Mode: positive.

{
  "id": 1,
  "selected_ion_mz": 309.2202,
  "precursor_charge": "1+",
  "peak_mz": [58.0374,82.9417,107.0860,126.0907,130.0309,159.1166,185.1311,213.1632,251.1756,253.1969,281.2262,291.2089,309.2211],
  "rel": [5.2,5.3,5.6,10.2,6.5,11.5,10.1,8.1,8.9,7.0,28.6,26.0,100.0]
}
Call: Composition C22H29O+; not identified further. Another ion of the same compound would help confirm this. Retention time: 242 s.

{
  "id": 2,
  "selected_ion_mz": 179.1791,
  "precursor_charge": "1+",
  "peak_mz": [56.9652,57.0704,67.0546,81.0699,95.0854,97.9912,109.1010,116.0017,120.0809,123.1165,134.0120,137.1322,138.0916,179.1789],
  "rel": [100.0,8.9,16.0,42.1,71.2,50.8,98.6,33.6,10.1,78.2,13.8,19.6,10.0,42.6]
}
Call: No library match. Formula: undetermined. Neutral losses: C3H6 to 137.1322, C4H8 to 123.1165. Small ions: 137.1322 C10H17+, 123.1165 C9H15+, 109.1010 C8H13+, 95.0854 C7H11+, 81.0699 C6H9+, 67.0546 C5H7+. Retention time: 248 s.

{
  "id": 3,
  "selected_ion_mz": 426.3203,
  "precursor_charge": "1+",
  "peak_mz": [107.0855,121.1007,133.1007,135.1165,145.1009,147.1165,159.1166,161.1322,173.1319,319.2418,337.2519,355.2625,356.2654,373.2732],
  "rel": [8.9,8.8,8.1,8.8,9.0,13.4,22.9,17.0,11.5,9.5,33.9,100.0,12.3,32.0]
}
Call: Likely Muricholic acid, CC(CCC(=O)O)C1CCC2C3C(O)C(O)C4CC(O)CCC4(C)C3CCC12C (C24H40O5, [M+NH4]+). Class: Steroids and steroid derivatives. Estimated probability 0.73. Retention time: 271 s.
Peak assignments: 107.0855 C8H11+ | 121.1007 C9H13+ | 133.1007 C10H13+ | 135.1165 C10H15+ | 145.1009 C11H13+ | 147.1165 C11H15+ | 159.1166 C12H15+ | 161.1322 C12H17+ | 173.1319 C13H17+ | 337.2519 C24H33O+ | 355.2625 C24H35O2+ | 373.2732 C24H37O3+
Structure candidates for C24H40O5 [M+NH4]+, most likely first: Muricholic acid, CC(CCC(=O)O)C1CCC2C3C(O)C(O)C4CC(O)CCC4(C)C3CCC12C (73%) | CC(CCC(=O)O)C1CCC2C3C(O)CC4CC(O)CCC4(C)C3C(O)CC12C (5%) | other (22%)

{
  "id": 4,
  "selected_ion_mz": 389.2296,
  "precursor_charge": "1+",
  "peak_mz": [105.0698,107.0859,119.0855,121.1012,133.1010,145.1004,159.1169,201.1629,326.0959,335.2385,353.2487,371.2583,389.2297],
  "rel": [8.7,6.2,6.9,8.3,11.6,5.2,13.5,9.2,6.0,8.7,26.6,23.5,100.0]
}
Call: Best ion formula, uncertain: C21H34NaO5+. A better scan would help confirm this. Estimated probability 0.87. Retention time: 242 s.
Peak assignments: 105.0698 C8H9+ | 107.0859 C8H11+ | 119.0855 C9H11+ | 121.1012 C9H13+ | 133.1010 C10H13+ | 145.1004 C11H13+ | 159.1169 C12H15+ | 201.1629 C15H21+ | 389.2297 C21H34NaO5+ (precursor)

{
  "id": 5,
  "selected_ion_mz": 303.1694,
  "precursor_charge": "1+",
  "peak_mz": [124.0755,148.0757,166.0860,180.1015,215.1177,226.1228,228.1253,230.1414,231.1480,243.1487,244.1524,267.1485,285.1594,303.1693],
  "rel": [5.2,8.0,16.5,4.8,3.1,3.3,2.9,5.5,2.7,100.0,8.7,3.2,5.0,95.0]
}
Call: [M+H]+ of C17H22N2O3; a weak lead is CCC1=C(C)C(=O)NC1=Cc1[nH]c(C)c(CCC(=O)O)c1C or something close to it. Estimated probability 0.52. Retention time: 273 s.
Peak assignments: 124.0755 C7H10NO+ | 148.0757 C9H10NO+ | 166.0860 C9H12NO2+ | 180.1015 C10H14NO2+ | 243.1487 C15H19N2O+ | 285.1594 C17H21N2O2+ | 303.1693 C17H23N2O3+ (precursor)
Structure candidates for C17H22N2O3 [M+H]+, most likely first: CCC1=C(C)C(=O)NC1=Cc1[nH]c(C)c(CCC(=O)O)c1C (29%) | CCC1=C(CC)C(=Cc2[nH]cc(CCC(=O)O)c2C)NC1=O (5%) | CCC1=C(C)C(=O)NC1=Cc1cc(C)c(CCCC(=O)O)[nH]1 (4%) | other (62%)

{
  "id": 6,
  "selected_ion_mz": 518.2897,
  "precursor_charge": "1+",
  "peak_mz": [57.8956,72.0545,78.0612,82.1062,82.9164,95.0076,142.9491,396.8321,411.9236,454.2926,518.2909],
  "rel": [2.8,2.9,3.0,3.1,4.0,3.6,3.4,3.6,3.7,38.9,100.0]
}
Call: Best ion formula, uncertain: C27H45NNaO5S+. A better scan would help confirm this. Estimated probability 0.80. Retention time: 243 s.
Peak assignments: 454.2926 C26H41NNaO4+ | 518.2909 C27H45NNaO5S+ (precursor)

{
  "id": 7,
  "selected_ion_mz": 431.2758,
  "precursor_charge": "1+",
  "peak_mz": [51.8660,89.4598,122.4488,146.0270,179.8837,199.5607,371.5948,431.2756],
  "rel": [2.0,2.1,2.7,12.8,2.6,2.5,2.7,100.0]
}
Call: Best ion formula, uncertain: C24H40NaO5+. A better scan would help confirm this. Retention time: 263 s.

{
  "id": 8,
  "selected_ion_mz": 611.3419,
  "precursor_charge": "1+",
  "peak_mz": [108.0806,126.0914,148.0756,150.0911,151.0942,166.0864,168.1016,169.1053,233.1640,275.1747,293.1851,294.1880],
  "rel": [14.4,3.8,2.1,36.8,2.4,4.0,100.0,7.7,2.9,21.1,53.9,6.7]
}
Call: Best ion formula, uncertain: C33H47N4O7+. Class: Tetrapyrroles and derivatives. Estimated probability 0.85. Retention time: 271 s.
Peak assignments: 108.0806 C7H10N+ | 150.0911 C9H12NO+ | 168.1016 C9H14NO2+ | 275.1747 C16H23N2O2+ | 293.1851 C16H25N2O3+

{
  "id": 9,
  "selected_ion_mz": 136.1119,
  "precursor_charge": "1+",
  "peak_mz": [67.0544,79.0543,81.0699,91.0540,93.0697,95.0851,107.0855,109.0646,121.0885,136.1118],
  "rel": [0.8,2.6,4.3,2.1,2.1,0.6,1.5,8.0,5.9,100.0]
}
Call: Composition C9H14N+; not identified further. Estimated probability 1.00. Retention time: 243 s.
Peak assignments: 67.0544 C5H7+ | 79.0543 C6H7+ | 81.0699 C6H9+ | 91.0540 C7H7+ | 93.0697 C7H9+ | 95.0851 C7H11+ | 107.0855 C8H11+ | 121.0885 C8H11N+• | 136.1118 C9H14N+ (precursor)

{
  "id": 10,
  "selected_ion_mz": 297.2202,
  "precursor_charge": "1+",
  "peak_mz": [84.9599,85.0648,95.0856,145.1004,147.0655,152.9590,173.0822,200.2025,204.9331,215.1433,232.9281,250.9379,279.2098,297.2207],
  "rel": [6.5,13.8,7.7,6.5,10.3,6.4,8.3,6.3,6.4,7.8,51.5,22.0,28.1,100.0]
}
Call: Composition C21H29O+; not identified further. A better scan would help confirm this. Retention time: 263 s.

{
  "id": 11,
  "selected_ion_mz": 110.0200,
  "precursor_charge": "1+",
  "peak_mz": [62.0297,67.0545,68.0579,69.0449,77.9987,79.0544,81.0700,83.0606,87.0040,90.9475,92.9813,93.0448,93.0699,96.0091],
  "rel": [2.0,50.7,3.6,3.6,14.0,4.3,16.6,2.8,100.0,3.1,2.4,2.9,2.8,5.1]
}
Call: Probably not a sample metabolite as such: magnesium adduct ion, MgC2H4N3O+. A better scan would help confirm this. Estimated probability 0.90. Retention time: 269 s.

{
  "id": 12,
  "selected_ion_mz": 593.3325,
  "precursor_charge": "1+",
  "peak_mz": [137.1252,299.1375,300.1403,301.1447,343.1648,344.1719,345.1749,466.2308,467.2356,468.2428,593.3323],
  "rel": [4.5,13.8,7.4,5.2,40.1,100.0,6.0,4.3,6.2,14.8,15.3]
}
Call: [M+H]+ of C33H44N4O6; best candidate, uncertain: Urobilinogen, CCC1=C(C)C(Cc2[nH]c(Cc3[nH]c(CC4NC(=O)C(C)=C4CC)c(C)c3CCC(=O)O)c(CCC(=O)O)c2C)NC1=O. Estimated probability 0.51. Retention time: 261 s.
Peak assignments: 301.1447 C19H17N4+ | 343.1648 C19H23N2O4+ | 344.1719 C19H24N2O4+• | 593.3323 C33H45N4O6+ (precursor)
Structure candidates for C33H44N4O6 [M+H]+, most likely first: Urobilinogen, CCC1=C(C)C(Cc2[nH]c(Cc3[nH]c(CC4NC(=O)C(C)=C4CC)c(C)c3CCC(=O)O)c(CCC(=O)O)c2C)NC1=O (51%) | CCC=C(C)C(Cc1[nH]c(C=C2N=C(CC3NC(=O)C(C)=C3CC)C(C)=C2CCC(=O)O)c(CCC(=O)O)c1C)NC=O (9%) | other (40%)

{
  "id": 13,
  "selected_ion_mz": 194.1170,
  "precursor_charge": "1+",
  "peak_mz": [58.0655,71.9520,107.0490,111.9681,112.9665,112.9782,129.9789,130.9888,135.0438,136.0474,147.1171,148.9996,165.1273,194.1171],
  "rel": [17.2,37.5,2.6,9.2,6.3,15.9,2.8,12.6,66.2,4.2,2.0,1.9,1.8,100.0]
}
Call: Likely formula C11H16NO2 ([M]+, ion C11H16NO2+). Estimated probability 0.81. Retention time: 246 s.
Peak assignments: 58.0655 C3H8N+ | 135.0438 C8H7O2+ | 194.1171 C11H16NO2+ (precursor)
Structure candidates for C11H16NO2 [M]+, most likely first: (4-carboxyphenyl)methyl-trimethylazanium, C[N+](C)(C)Cc1ccc(C(=O)O)cc1 (48%) | (3-carboxyphenyl)methyl-trimethylazanium, C[N+](C)(C)Cc1cccc(C(=O)O)c1 (3%) | other (49%)

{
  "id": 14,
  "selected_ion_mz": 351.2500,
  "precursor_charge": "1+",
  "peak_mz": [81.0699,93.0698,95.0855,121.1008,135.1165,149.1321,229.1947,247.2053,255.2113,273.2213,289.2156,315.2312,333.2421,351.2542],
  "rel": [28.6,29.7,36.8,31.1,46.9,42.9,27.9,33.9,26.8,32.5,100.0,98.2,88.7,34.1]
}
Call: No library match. Formula: undetermined. Small ions: 149.1321 C11H17+, 135.1165 C10H15+, 121.1008 C9H13+, 95.0855 C7H11+, 93.0698 C7H9+, 81.0699 C6H9+. Retention time: 256 s.

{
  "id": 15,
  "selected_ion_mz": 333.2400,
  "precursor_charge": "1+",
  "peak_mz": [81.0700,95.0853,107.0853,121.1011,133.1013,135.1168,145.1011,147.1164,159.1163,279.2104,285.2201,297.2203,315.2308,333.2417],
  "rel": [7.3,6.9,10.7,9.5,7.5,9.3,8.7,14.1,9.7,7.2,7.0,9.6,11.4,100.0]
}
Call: [M+H]+ of C21H32O3; a weak lead is Alfaxalone, CC(=O)C1CCC2C3CCC4CC(O)CCC4(C)C3C(=O)CC12C or something close to it. Estimated probability 0.63. Retention time: 239 s.
Peak assignments: 81.0700 C6H9+ | 95.0853 C7H11+ | 107.0853 C8H11+ | 121.1011 C9H13+ | 133.1013 C10H13+ | 135.1168 C10H15+ | 145.1011 C11H13+ | 147.1164 C11H15+ | 159.1163 C12H15+ | 279.2104 C21H27+ | 285.2201 C20H29O+ | 297.2203 C21H29O+ | 315.2308 C21H31O2+ | 333.2417 C21H33O3+ (precursor)
Structure candidates for C21H32O3 [M+H]+, most likely first: Alfaxalone, CC(=O)C1CCC2C3CCC4CC(O)CCC4(C)C3C(=O)CC12C (47%) | CC(=O)C1CCC2C3CCC4CC(O)CCC4(C)C3C3OC3C12C (6%) | other (47%)

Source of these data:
Species: Rattus
Instrument: Q Exactive
Preparation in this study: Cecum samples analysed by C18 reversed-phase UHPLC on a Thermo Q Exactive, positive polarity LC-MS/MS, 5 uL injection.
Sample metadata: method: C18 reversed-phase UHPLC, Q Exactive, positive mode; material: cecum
Project: SEED - Rat Cecum
Tags: SEED, CMI, rat, cecum
